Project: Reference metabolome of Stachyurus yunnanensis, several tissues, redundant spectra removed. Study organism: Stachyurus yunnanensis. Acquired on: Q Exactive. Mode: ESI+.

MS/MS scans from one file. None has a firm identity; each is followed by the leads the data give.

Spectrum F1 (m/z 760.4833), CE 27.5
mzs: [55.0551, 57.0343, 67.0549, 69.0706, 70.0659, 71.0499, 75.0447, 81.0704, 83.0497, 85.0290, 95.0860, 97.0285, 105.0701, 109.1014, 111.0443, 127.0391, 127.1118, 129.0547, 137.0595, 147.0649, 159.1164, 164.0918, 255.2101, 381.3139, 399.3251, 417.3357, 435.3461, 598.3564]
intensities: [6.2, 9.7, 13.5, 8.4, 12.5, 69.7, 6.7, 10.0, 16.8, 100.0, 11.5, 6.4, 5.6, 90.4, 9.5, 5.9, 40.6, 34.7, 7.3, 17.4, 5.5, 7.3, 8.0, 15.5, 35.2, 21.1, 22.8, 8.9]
label: ["C4H7+", "C3H5O+", "C5H7+", "C5H9+", null, "C4H7O+", "C3H7O2+", "C6H9+", "C5H7O+", "C4H5O2+", "C7H11+", "C5H5O2+", "C8H9+", "C8H13+", "C6H7O2+", "C6H7O3+", "C8H15O+", "C6H9O3+", "C8H9O2+", "C6H11O4+", "C12H15+", "C6H14NO4+", "C19H27+", null, "C27H43O2+", "C27H45O3+", "C27H47O4+", null]
Annotation?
Ion C39H70NO13+, likely [M+NH4]+ of C39H66O13; structure open. Likely class: Steroids and steroid derivatives.
Candidates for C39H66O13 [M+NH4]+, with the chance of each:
CC(CO)CCC(=O)C(C)C1CC(OC2OC(CO)C(O)C(O)C2OC2OC(C)C(O)C(O)C2O)C2C3CCC4CC(O)CCC4(C)C3CCC12C (0.10)
CC(CO)CCC(O)C(C)C1CCC2C3CC(=O)C4CC(OC5OC(CO)C(O)C(O)C5OC5OC(C)C(O)C(O)C5O)CCC4(C)C3CCC12C (0.09)
CC1OC(OC2C(OC3CCC4(C)C(=CCC5C4CCC4(C)C5CC(O)C4C(C)C(O)CCC(C)(C)O)C3)OC(CO)C(O)C2O)C(O)C(O)C1O (0.06)
none of these (0.75)

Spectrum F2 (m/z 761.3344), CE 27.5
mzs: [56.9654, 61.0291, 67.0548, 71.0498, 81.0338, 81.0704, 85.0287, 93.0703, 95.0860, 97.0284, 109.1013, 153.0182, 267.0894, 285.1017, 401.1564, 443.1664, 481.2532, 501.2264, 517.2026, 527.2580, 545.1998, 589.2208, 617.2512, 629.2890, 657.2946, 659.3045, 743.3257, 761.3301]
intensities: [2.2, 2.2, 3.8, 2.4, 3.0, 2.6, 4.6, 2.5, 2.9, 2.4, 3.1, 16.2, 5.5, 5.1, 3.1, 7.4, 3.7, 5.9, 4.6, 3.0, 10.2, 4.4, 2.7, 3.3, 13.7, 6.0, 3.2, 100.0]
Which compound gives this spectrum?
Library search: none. Formula: undetermined. Losses from the precursor: H2O to 743.3257. Low-mass fragments fit 109.1013 C8H13+, 97.0284 C5H5O2+, 95.0860 C7H11+, 93.0703 C7H9+, 85.0287 C4H5O2+, 81.0704 C6H9+, 81.0338 C5H5O+, 71.0498 C4H7O+, 67.0548 C5H7+, 61.0291 C2H5O2+.

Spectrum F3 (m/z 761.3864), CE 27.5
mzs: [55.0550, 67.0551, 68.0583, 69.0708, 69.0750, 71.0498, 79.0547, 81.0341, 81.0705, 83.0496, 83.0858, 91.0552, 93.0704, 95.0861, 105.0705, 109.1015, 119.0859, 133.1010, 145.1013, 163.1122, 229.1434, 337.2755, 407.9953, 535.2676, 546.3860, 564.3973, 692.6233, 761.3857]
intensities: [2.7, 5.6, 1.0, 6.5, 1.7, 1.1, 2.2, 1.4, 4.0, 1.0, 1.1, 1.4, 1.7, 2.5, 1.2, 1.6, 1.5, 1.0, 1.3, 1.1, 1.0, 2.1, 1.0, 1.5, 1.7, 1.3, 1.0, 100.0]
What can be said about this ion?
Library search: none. Formula: undetermined. Low-mass fragments fit 163.1122 C11H15O+, 145.1013 C11H13+, 133.1010 C10H13+, 119.0859 C9H11+, 109.1015 C8H13+, 105.0705 C8H9+, 95.0861 C7H11+, 93.0704 C7H9+, 83.0858 C6H11+, 83.0496 C5H7O+, 81.0705 C6H9+, 81.0341 C5H5O+, 79.0547 C6H7+, 71.0498 C4H7O+.

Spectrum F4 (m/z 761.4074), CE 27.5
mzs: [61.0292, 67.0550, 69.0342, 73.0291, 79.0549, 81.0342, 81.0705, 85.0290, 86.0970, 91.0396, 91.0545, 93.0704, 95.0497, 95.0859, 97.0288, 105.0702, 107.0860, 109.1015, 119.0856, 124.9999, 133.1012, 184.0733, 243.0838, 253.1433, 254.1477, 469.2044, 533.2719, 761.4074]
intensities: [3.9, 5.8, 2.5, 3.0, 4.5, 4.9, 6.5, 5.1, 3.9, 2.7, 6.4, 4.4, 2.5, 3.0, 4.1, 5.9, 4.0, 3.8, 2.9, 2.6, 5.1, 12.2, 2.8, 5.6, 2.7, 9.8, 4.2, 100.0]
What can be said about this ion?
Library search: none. Formula: undetermined. Low-mass fragments fit 133.1012 C10H13+, 119.0856 C9H11+, 109.1015 C8H13+, 107.0860 C8H11+, 105.0702 C8H9+, 97.0288 C5H5O2+, 95.0859 C7H11+, 95.0497 C6H7O+, 93.0704 C7H9+, 91.0545 C7H7+, 91.0396 C3H7O3+, 86.0970 C5H12N+, 85.0290 C4H5O2+, 81.0705 C6H9+, 81.0342 C5H5O+, 79.0549 C6H7+, 73.0291 C3H5O2+, 69.0342 C4H5O+.

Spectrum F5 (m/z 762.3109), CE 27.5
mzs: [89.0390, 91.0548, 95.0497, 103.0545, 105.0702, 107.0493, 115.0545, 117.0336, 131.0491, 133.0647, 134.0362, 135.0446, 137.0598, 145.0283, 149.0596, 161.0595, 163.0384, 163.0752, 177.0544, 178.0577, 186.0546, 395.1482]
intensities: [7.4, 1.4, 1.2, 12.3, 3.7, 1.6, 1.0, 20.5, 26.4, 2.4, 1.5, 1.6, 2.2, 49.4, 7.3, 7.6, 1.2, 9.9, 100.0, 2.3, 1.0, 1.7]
label: ["C7H5+", null, null, "C8H7+", null, null, null, "C8H5O+", "C9H7O+", null, null, null, null, "C9H5O2+", "C9H9O2+", "C10H9O2+", null, "C10H11O2+", "C10H9O3+", null, null, null]
What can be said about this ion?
Tentative composition C41H48NO13+.
Candidates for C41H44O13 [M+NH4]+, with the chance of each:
COc1cc(C=CC(=O)OCCCc2ccc(OC(COC(=O)C=Cc3ccc(O)c(OC)c3)C(OC)c3ccc(O)c(OC)c3)c(OC)c2)ccc1O (0.14)
none of these (0.86)

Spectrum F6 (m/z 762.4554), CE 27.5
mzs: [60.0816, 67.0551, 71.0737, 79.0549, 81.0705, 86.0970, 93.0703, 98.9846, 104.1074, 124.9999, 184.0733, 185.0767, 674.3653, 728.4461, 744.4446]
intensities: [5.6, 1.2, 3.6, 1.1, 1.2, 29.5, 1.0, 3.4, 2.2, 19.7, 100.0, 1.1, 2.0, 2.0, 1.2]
label: ["C3H10N+", null, null, null, null, "C5H12N+", null, null, null, "C2H6O4P+", "C5H15NO4P+", null, null, null, null]
Annotation?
Tentative composition C38H69NO12P+. Likely class: Glycerophospholipids.

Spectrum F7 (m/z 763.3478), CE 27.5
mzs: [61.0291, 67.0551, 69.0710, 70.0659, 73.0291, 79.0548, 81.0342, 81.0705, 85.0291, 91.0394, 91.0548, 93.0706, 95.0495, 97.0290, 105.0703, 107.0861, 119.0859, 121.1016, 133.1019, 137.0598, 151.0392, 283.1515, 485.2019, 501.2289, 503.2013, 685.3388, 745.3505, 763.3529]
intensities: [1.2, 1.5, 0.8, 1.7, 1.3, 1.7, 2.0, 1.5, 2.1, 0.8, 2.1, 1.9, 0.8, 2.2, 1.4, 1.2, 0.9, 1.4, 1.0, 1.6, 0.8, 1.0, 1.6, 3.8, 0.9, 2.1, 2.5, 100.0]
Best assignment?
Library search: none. Formula: undetermined. Low-mass fragments fit 133.1019 C10H13+, 121.1016 C9H13+, 119.0859 C9H11+, 107.0861 C8H11+, 105.0703 C8H9+, 97.0290 C5H5O2+, 95.0495 C6H7O+, 93.0706 C7H9+, 91.0548 C7H7+, 91.0394 C3H7O3+, 85.0291 C4H5O2+, 81.0705 C6H9+, 81.0342 C5H5O+, 79.0548 C6H7+, 73.0291 C3H5O2+, 70.0659 C4H8N+, 61.0291 C2H5O2+.

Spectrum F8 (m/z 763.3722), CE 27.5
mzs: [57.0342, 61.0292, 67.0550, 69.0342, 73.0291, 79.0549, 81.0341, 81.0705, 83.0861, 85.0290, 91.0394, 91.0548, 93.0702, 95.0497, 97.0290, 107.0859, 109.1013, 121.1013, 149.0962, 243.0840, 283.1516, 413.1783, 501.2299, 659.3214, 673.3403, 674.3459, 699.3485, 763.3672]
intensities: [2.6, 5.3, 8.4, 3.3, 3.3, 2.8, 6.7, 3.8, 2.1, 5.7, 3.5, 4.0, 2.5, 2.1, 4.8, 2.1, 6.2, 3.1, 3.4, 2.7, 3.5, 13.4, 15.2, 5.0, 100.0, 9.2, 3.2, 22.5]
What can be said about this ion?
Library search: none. Formula: undetermined. Low-mass fragments fit 109.1013 C8H13+, 85.0290 C4H5O2+, 81.0341 C5H5O+.

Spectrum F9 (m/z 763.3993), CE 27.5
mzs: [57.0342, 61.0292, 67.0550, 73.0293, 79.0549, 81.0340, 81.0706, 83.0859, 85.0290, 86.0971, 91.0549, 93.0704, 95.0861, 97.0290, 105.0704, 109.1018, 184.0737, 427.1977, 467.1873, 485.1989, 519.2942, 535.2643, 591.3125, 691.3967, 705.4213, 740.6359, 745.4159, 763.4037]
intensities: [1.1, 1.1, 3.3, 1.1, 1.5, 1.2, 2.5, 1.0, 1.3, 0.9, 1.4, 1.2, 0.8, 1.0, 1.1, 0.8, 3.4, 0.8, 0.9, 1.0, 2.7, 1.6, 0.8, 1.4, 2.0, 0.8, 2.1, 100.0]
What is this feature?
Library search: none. Formula: undetermined. Low-mass fragments fit 109.1018 C8H13+, 105.0704 C8H9+, 97.0290 C5H5O2+, 95.0861 C7H11+, 93.0704 C7H9+, 91.0549 C7H7+, 86.0971 C5H12N+, 85.0290 C4H5O2+, 83.0859 C6H11+, 81.0706 C6H9+, 81.0340 C5H5O+, 79.0549 C6H7+.

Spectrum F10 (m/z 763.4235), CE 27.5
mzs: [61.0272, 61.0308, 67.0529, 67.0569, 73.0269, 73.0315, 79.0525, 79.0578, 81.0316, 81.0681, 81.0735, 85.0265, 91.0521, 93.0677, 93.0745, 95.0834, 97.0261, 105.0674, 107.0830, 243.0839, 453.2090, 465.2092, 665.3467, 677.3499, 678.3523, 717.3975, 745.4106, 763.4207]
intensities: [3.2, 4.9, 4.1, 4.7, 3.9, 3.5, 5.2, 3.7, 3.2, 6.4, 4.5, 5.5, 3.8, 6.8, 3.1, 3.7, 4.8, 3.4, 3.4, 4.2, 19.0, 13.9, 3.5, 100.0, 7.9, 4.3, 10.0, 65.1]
label: [null, null, null, null, null, null, null, null, null, null, null, "C2H6NaO2+", null, null, null, null, "C3H6NaO2+", null, null, "C9H16NaO6+", "C21H34NaO9+", "C22H34NaO9+", null, "C34H54NaO12+ loss of C5H10O", null, null, null, "C39H64NaO13+ (precursor)"]
What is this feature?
Tentative composition C39H64NaO13+.

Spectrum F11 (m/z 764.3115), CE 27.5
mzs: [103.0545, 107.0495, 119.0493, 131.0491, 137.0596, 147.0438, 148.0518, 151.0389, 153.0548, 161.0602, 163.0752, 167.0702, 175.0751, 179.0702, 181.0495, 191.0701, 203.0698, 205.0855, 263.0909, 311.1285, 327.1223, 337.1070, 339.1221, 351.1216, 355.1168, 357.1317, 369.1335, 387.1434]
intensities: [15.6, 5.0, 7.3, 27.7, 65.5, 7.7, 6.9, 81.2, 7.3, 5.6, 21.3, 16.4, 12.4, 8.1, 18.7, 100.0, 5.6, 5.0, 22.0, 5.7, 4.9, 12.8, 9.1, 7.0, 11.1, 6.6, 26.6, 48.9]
label: ["C8H7+", "C7H7O+", "C8H7O+", "C9H7O+", "C8H9O2+", "C9H7O2+", null, "C8H7O3+", "C8H9O3+", "C10H9O2+", "C10H11O2+", "C9H11O3+", "C11H11O2+", "C10H11O3+", "C9H9O4+", "C11H11O3+", "C12H11O3+", "C12H13O3+", "C14H15O5+", "C19H19O4+", "C19H19O5+", "C20H17O5+", "C20H19O5+", null, "C20H19O6+", null, "C21H21O6+", "C21H23O7+"]
Annotation?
[M+NH4]+ of C37H46O16; a weak lead is COc1cc(C2OC(c3cc(OC)c(OC(CO)C(O)c4ccc(OC5OC(CO)C(O)C(O)C5O)c(OC)c4)c(OC)c3)C3COCC23)ccc1O or something close to it. Likely class: Lignan glycosides.

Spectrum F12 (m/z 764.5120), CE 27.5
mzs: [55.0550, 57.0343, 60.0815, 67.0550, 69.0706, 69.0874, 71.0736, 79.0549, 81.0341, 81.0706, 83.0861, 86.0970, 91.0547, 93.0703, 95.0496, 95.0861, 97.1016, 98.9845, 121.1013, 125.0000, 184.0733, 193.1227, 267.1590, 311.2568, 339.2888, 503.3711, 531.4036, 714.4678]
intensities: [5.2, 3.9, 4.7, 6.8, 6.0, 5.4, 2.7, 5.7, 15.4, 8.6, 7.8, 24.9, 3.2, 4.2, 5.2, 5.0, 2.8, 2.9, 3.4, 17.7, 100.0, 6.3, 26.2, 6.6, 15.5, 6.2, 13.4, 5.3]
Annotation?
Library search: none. Formula: undetermined. Low-mass fragments fit 95.0496 C6H7O+, 86.0970 C5H12N+, 83.0861 C6H11+, 81.0706 C6H9+, 81.0341 C5H5O+, 79.0549 C6H7+, 69.0706 C5H9+.

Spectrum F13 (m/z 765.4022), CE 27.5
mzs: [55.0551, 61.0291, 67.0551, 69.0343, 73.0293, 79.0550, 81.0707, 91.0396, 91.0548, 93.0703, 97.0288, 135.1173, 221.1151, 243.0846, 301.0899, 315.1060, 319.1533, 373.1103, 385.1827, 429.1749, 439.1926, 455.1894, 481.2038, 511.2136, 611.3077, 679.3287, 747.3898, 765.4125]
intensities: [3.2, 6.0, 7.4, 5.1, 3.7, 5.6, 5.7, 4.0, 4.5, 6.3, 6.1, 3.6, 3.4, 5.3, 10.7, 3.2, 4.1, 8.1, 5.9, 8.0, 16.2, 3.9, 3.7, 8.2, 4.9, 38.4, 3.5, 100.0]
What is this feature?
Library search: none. Formula: undetermined. Low-mass fragments fit 135.1173 C10H15+, 97.0288 C5H5O2+, 93.0703 C7H9+, 91.0548 C7H7+, 91.0396 C3H7O3+, 79.0550 C6H7+, 61.0291 C2H5O2+.

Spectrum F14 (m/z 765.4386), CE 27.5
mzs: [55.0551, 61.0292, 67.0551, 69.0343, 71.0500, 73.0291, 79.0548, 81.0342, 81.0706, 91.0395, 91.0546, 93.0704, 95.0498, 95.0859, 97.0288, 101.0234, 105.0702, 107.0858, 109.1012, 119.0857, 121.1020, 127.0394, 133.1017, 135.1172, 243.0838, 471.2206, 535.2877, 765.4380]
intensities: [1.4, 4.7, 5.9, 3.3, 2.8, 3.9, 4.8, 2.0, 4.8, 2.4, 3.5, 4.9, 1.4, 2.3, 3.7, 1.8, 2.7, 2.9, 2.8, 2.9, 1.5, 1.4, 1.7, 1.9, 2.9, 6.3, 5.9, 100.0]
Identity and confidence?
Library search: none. Formula: undetermined. Low-mass fragments fit 135.1172 C10H15+, 133.1017 C10H13+, 127.0394 C6H7O3+, 121.1020 C9H13+, 119.0857 C9H11+, 109.1012 C8H13+, 107.0858 C8H11+, 105.0702 C8H9+, 101.0234 C4H5O3+, 97.0288 C5H5O2+, 95.0859 C7H11+, 95.0498 C6H7O+, 93.0704 C7H9+, 91.0546 C7H7+, 91.0395 C3H7O3+, 81.0706 C6H9+, 81.0342 C5H5O+, 79.0548 C6H7+, 73.0291 C3H5O2+.

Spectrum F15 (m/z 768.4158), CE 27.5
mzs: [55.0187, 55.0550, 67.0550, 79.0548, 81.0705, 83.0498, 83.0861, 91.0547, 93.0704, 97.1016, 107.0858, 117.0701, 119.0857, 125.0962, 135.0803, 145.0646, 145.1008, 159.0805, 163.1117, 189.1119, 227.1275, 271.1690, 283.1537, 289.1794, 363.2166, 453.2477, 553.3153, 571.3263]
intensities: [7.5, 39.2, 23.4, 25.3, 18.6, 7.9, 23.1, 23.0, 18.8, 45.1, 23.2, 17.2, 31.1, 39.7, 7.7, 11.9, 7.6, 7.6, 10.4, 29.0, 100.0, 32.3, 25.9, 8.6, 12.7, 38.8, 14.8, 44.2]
label: ["C3H3O+", "C4H7+", "C5H7+", "C6H7+", "C6H9+", "C5H7O+", "C6H11+", "C7H7+", "C7H9+", "C7H13+", "C8H11+", "C9H9+", "C9H11+", "C8H13O+", "C9H11O+", "C10H9O+", "C11H13+", "C11H11O+", "C11H15O+", "C9H17O4+", "C12H19O4+", "C18H23O2+", "C15H23O5+", "C18H25O3+", "C21H31O5+", "C24H37O8+", null, "C33H47O8+"]
What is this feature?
Tentative composition C39H62NO14+.

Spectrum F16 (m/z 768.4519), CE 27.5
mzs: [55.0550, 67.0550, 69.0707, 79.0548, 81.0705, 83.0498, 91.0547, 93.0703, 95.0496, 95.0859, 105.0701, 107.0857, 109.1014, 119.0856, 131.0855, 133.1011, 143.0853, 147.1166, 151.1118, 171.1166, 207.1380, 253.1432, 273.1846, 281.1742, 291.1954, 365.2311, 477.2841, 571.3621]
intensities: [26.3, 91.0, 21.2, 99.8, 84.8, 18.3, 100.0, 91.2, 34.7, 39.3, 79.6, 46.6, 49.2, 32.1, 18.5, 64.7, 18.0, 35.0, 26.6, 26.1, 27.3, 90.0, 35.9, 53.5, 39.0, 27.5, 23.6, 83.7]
label: ["C4H7+", "C5H7+", "C5H9+", "C6H7+", "C6H9+", "C5H7O+", "C7H7+", "C7H9+", "C6H7O+", "C7H11+", "C8H9+", "C8H11+", "C8H13+", "C9H11+", "C10H11+", "C10H13+", "C11H11+", "C11H15+", "C10H15O+", "C13H15+", "C13H19O2+", "C14H21O4+", "C18H25O2+", "C16H25O4+", "C18H27O3+", null, "C27H41O7+", "C34H51O7+"]
What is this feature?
Ion C40H66NO13+, likely [M+NH4]+ of C40H62O13; structure open.

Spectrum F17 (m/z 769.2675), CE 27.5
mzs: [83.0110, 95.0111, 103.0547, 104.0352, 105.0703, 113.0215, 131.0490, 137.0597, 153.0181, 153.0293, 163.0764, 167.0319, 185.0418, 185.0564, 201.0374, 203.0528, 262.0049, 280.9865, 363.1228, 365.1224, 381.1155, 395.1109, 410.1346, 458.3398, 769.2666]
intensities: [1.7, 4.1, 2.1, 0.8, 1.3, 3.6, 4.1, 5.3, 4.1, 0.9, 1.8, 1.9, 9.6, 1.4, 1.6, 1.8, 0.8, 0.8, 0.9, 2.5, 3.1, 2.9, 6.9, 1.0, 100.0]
label: ["C2H4NaO2+", "C3H4NaO2+", "C8H7+", null, "C8H9+", "C3H6NaO3+", "C9H7O+", "C8H9O2+", "C7H5O4+", null, "C10H11O2+", "C6H8NaO4+", "C6H10NaO5+", null, "C6H10NaO6+", "C6H12NaO6+", null, null, "C22H19O5+", null, "C16H22NaO9+", "C20H20NaO7+", "C21H23NaO7+•", null, "C37H46NaO16+ (precursor)"]
Best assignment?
Tentative composition C37H46NaO16+.

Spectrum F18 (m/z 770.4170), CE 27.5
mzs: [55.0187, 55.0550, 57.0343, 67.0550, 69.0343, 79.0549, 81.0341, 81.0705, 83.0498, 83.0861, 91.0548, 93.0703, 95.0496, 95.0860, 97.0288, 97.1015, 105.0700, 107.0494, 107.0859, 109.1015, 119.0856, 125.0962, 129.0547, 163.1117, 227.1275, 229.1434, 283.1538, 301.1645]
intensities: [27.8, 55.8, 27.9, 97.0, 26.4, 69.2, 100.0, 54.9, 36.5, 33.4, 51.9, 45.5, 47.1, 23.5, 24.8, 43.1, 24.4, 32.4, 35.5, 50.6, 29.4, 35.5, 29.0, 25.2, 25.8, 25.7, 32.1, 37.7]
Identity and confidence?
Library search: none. Formula: undetermined. Low-mass fragments fit 163.1117 C11H15O+, 129.0547 C6H9O3+, 125.0962 C8H13O+, 119.0856 C9H11+, 109.1015 C8H13+, 107.0859 C8H11+, 107.0494 C7H7O+, 105.0700 C8H9+, 97.1015 C7H13+, 97.0288 C5H5O2+, 95.0860 C7H11+, 95.0496 C6H7O+, 93.0703 C7H9+, 91.0548 C7H7+, 83.0861 C6H11+, 83.0498 C5H7O+, 81.0705 C6H9+, 81.0341 C5H5O+, 79.0549 C6H7+.

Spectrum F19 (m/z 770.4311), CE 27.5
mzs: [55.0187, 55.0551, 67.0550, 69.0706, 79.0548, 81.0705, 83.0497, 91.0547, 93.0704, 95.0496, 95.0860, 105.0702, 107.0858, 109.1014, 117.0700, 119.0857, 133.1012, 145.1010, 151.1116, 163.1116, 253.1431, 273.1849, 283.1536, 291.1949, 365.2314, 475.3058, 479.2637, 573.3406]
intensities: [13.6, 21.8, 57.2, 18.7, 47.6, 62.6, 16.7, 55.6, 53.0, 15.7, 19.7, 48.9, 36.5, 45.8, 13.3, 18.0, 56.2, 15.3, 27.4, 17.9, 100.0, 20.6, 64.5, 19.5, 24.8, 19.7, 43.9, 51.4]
label: ["C3H3O+", "C4H7+", "C5H7+", "C5H9+", "C6H7+", "C6H9+", "C5H7O+", "C7H7+", "C7H9+", "C6H7O+", "C7H11+", "C8H9+", "C8H11+", "C8H13+", "C9H9+", "C9H11+", "C10H13+", "C11H13+", "C10H15O+", "C11H15O+", "C14H21O4+", "C18H25O2+", "C15H23O5+", "C18H27O3+", "C21H33O5+", "C28H43O6+", "C26H39O8+", null]
Best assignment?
Ion C39H64NO14+, likely [M+NH4]+ of C39H60O14; structure open.
